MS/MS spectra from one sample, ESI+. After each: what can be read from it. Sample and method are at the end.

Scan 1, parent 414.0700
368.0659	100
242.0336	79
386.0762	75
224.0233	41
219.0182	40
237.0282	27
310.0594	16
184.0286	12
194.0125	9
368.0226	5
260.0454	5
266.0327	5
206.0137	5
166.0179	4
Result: Candidate ion formulas, none certain: C15H17N3O9P+, score 0.24; C19H16ClF3NO4+, score 0.23; C16H17ClN3O8+, score 0.14. Mass differences fit CO to 386.0762, CH2O2 to 368.0659. Elutes at 72 s.

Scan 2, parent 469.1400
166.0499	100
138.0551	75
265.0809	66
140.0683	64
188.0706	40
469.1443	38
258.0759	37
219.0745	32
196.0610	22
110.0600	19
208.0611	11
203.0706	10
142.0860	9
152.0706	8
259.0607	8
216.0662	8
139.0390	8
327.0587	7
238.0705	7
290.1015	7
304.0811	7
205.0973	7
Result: By mass alone: 139.0390 C7H7O3+, 138.0551 C7H8NO2+. Elutes at 65 s.

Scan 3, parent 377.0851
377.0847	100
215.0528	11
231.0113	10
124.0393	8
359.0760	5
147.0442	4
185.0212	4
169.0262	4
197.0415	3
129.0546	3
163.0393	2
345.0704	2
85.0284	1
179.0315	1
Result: Tentatively Chlorogenic Acid, O=C(C=Cc1ccc(O)c(O)c1)OC1CC(O)(C(=O)O)CC(O)C1O (C16H18O9, [M+Na]+). (p = 0.52). Elutes at 107 s.
Peak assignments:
m/z 85.0284 C4H5O2+
m/z 129.0546 C6H9O3+
m/z 147.0442 C9H7O2+
m/z 163.0393 C9H7O3+
m/z 169.0262 C9H6NaO2+
m/z 179.0315 C7H8NaO4+
m/z 185.0212 C9H6NaO3+
m/z 197.0415 C7H10NaO5+
m/z 215.0528 C7H12NaO6+
m/z 231.0113 C6H8NaO8+
m/z 377.0847 C16H18NaO9+ precursor
Candidates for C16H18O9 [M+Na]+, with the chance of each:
Chlorogenic Acid, O=C(C=Cc1ccc(O)c(O)c1)OC1CC(O)(C(=O)O)CC(O)C1O 52%
Cryptochlorogenic acid, O=C(C=Cc1ccc(O)c(O)c1)OC1C(O)CC(O)(C(=O)O)CC1O 13%
1-Caffeoylquinic acid, O=C(C=Cc1ccc(O)c(O)c1)OC1(C(=O)O)CC(O)C(O)C(O)C1 6%
O=C(C=Cc1ccc(O)c(O)c1)OC1CC(O)C(C(=O)O)C(O)C1O 5%
O=C(C=Cc1cccc(O)c1O)OC1C(O)CC(O)(C(=O)O)CC1O 4%
something else 20%

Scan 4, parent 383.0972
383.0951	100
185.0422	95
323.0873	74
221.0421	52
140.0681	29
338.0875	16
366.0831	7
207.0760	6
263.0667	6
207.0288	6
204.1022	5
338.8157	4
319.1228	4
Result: C15H20NaO10+; most likely C15H20O10 as [M+Na]+. No structure assigned. (p = 0.81). Elutes at 80 s.
Peak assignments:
m/z 185.0422 C6H10NaO5+
m/z 207.0288 C10H7O5+
m/z 221.0421 C9H10NaO5+
m/z 383.0951 C15H20NaO10+ precursor
Candidates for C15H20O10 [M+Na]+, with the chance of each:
Benzoic acid + 1O, 2MeO, O-Hex, COc1cc(C(=O)OC2OC(CO)C(O)C(O)C2O)cc(OC)c1O 7%
Glucosyringic acid, COc1cc(C(=O)O)cc(OC)c1OC1OC(CO)C(O)C(O)C1O 5%
something else 88%

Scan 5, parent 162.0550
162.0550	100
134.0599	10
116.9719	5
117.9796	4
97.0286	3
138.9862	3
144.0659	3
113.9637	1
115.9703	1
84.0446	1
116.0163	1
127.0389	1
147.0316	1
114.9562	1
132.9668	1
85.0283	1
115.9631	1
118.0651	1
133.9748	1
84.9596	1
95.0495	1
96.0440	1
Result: C9H8NO2+; most likely C9H7NO2 as [M+H]+. No structure assigned. Elutes at 30 s.

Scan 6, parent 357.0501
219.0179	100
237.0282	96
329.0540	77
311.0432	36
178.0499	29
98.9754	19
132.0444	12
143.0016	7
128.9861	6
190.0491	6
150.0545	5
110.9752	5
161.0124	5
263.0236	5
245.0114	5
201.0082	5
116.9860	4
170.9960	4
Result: Candidate ion formulas, none certain: C12H13N4O7S+, score 0.71. If right, neutral C12H12N4O7S, [M+H]+. If C12H13N4O7S+: assigned ions: 329.0540 C11H13N4O6S+, 311.0432 C11H11N4O5S+, 263.0236 C10H7N4O3S+, 245.0114 C9H9O6S+, 237.0282 C5H9N4O5S+, 219.0179 C5H7N4O4S+, 201.0082 C5H5N4O3S+, 190.0491 C10H8NO3+, 178.0499 C9H8NO3+, 170.9960 C3H7O6S+, 150.0545 C8H8NO2+, 132.0444 C8H6NO+, 110.9752 CH3O4S+, 98.9754 H3O4S+. Elutes at 77 s.

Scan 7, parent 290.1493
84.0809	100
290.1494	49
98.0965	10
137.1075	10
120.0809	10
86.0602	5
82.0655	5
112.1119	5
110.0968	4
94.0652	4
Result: C15H20N3O3+; most likely C15H19N3O3 as [M+H]+. No structure assigned. (p = 0.78). Elutes at 111 s.
Peak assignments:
m/z 82.0655 C5H8N+
m/z 84.0809 C5H10N+
m/z 86.0602 C4H8NO+
m/z 94.0652 C6H8N+
m/z 98.0965 C6H12N+
m/z 110.0968 C7H12N+
m/z 112.1119 C7H14N+
m/z 120.0809 C8H10N+
m/z 137.1075 C8H13N2+
m/z 290.1494 C15H20N3O3+ precursor

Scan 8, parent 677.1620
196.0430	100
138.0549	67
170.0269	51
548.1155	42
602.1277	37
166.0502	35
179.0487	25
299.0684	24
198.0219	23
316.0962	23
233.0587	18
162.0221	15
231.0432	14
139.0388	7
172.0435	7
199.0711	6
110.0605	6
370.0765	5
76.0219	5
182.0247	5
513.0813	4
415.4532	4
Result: Mass differences fit C2H5NO2 to 602.1277. By mass alone: 110.0605 C6H8NO+. Elutes at 60 s.

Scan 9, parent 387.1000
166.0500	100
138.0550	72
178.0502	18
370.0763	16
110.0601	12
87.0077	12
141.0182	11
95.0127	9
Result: Candidate ion formulas, none certain: C19H19N2O5S+, score 0.49; C13H20N2NaO10+, score 0.16. By mass alone: 138.0550 C7H8NO2+, 95.0127 C5H3O2+, 87.0077 C3H3O3+. Elutes at 97 s.

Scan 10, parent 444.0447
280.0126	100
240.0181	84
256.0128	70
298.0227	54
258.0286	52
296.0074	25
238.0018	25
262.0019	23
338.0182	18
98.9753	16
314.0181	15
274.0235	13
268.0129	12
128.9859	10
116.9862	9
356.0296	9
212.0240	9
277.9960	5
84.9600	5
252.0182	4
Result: Reads as metal adduct ion. (p = 0.55). Elutes at 51 s.

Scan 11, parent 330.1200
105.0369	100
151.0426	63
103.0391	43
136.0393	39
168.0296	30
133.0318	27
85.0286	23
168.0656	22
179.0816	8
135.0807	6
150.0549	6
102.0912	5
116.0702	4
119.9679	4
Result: By mass alone: 135.0807 C9H11O+, 103.0391 C4H7O3+, 85.0286 C4H5O2+. Elutes at 47 s.

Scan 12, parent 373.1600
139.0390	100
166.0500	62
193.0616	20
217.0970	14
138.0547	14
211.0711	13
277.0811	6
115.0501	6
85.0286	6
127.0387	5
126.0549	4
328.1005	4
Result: Candidate ion formulas, none certain: C16H25N2O8+, score 0.49. By mass alone: 115.0501 C4H7N2O2+, 85.0286 C4H5O2+. Elutes at 30 s.

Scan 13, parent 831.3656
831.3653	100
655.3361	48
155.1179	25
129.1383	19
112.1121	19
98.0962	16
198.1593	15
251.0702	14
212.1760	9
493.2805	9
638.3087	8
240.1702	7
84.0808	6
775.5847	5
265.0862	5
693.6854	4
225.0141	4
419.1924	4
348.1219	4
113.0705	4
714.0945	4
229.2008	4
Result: Mass differences fit C6H8O6 to 655.3361. By mass alone: 129.1383 C7H17N2+, 113.0705 C5H9N2O+, 112.1121 C7H14N+, 98.0962 C6H12N+, 84.0808 C5H10N+. Elutes at 36 s.

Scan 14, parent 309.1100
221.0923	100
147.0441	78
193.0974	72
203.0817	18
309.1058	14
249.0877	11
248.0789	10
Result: Reads as calcium adduct ion (CaC11H22N2O4Na+). (p = 0.52). Elutes at 99 s.

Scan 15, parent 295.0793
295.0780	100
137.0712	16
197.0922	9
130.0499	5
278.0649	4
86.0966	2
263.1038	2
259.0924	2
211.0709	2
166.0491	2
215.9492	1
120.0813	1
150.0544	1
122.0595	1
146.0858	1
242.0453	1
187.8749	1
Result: By mass alone: 137.0712 C7H9N2O+, 130.0499 C5H8NO3+, 120.0813 C8H10N+, 86.0966 C5H12N+. Elutes at 75 s.

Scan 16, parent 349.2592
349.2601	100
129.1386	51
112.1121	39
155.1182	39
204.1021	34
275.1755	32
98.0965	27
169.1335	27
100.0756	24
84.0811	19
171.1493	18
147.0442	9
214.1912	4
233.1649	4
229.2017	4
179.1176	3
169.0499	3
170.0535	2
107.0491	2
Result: Best ion formula, uncertain: C19H33N4O2+. (p = 0.61). Elutes at 45 s.
Peak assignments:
m/z 84.0811 C5H10N+
m/z 98.0965 C6H12N+
m/z 100.0756 C5H10NO+
m/z 107.0491 C7H7O+
m/z 112.1121 C7H14N+
m/z 129.1386 C7H17N2+
m/z 147.0442 C9H7O2+
m/z 155.1182 C8H15N2O+
m/z 169.1335 C9H17N2O+
m/z 171.1493 C9H19N2O+
m/z 179.1176 C10H15N2O+
m/z 204.1021 C12H14NO2+
m/z 214.1912 C11H24N3O+
m/z 229.2017 C11H25N4O+
m/z 233.1649 C14H21N2O+
m/z 275.1755 C16H23N2O2+ (C3H10N2 lost)
m/z 349.2601 C19H33N4O2+ precursor
Candidates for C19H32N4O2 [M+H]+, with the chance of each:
8-(4-hydroxyphenyl)-1,5,9,13-tetrazacycloheptadecan-6-one, OC1=NCCCNCCCCNCCCNC(c2ccc(O)cc2)C1 (in silico) 9%
8-(3-hydroxyphenyl)-1,5,9,13-tetrazacycloheptadecan-6-one, O=C1CC(c2cccc(O)c2)NCCCNCCCCNCCCN1 4%
NCCCNCCCCNCCCNC(=O)C=Cc1ccc(O)cc1 (in silico) 3%
something else 84%

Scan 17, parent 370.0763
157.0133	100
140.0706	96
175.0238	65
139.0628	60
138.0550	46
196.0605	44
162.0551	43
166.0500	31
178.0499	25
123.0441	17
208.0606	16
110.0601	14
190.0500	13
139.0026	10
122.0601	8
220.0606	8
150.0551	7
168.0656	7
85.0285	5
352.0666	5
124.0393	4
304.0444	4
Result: Composition C15H16NO10+; not identified further. A better scan would help confirm this. (p = 0.95). Elutes at 89 s.
Peak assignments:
m/z 85.0285 C4H5O2+
m/z 110.0601 C6H8NO+
m/z 122.0601 C7H8NO+
m/z 123.0441 C7H7O2+
m/z 124.0393 C6H6NO2+
m/z 138.0550 C7H8NO2+
m/z 139.0628 C7H9NO2+•
m/z 140.0706 C7H10NO2+
m/z 150.0551 C8H8NO2+
m/z 157.0133 C6H5O5+
m/z 162.0551 C9H8NO2+
m/z 166.0500 C8H8NO3+
m/z 168.0656 C8H10NO3+
m/z 175.0238 C6H7O6+
m/z 178.0499 C9H8NO3+
m/z 190.0500 C10H8NO3+
m/z 196.0605 C9H10NO4+
m/z 208.0606 C10H10NO4+
m/z 220.0606 C11H10NO4+
m/z 304.0444 C14H10NO7+ (CH6O3 lost)
m/z 352.0666 C15H14NO9+ (H2O lost)

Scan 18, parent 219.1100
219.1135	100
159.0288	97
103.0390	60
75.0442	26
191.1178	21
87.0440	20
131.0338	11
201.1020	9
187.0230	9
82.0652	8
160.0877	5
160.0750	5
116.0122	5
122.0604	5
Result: C12H15N2O2+; most likely C12H14N2O2 as [M+H]+. No structure assigned. Much of the strong signal is not assigned to this ion. Elutes at 42 s.

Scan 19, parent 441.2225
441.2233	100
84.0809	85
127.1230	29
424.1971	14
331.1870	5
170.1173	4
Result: Candidate ion formulas, none certain: C21H33N2O8+, score 0.81. If C21H33N2O8+: assigned ions: 424.1971 C21H30NO8+, 331.1870 C15H27N2O6+, 170.1173 C9H16NO2+, 127.1230 C7H15N2+, 84.0809 C5H10N+. Mass differences fit NH3 to 424.1971. Elutes at 37 s.

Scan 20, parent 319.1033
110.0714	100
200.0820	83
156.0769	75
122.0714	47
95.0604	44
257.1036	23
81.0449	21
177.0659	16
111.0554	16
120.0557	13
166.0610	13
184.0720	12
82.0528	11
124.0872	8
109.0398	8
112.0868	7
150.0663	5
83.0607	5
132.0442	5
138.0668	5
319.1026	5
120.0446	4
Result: C14H15N4O5+; most likely C14H14N4O5 as [M+H]+. No structure assigned. (p = 0.76). Elutes at 84 s.
Peak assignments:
m/z 81.0449 C4H5N2+
m/z 83.0607 C4H7N2+
m/z 95.0604 C5H7N2+
m/z 109.0398 C5H5N2O+
m/z 110.0714 C5H8N3+
m/z 111.0554 C5H7N2O+
m/z 112.0868 C5H10N3+
m/z 120.0446 C7H6NO+
m/z 120.0557 C6H6N3+
m/z 122.0714 C6H8N3+
m/z 124.0872 C6H10N3+
m/z 132.0442 C8H6NO+
m/z 138.0668 C6H8N3O+
m/z 150.0663 C7H8N3O+
m/z 156.0769 C6H10N3O2+
m/z 166.0610 C7H8N3O2+
m/z 177.0659 C9H9N2O2+
m/z 184.0720 C7H10N3O3+
m/z 200.0820 C11H10N3O+
m/z 257.1036 C13H13N4O2+ (CH2O3 lost)
m/z 319.1026 C14H15N4O5+ precursor

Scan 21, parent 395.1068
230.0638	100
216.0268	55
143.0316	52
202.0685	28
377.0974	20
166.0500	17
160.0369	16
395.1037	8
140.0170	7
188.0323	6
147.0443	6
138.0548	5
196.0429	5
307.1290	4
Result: Candidate ion formulas, none certain: C15H20N2NaO9+, score 0.21. Mass differences fit H2O to 377.0974. Elutes at 112 s.

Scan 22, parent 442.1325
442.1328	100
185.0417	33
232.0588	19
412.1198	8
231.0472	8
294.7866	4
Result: Candidate ion formulas, none certain: C17H25NNaO11+, score 0.37. Elutes at 95 s.

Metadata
Organism or sample type: Zea mays
Mass spectrometer: Q-Exactive
Preparation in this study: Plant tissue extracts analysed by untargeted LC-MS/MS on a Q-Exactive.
Treatment: uninoculated control
Material: sprout
Time: time point T3
Study: Corn Time Laps II
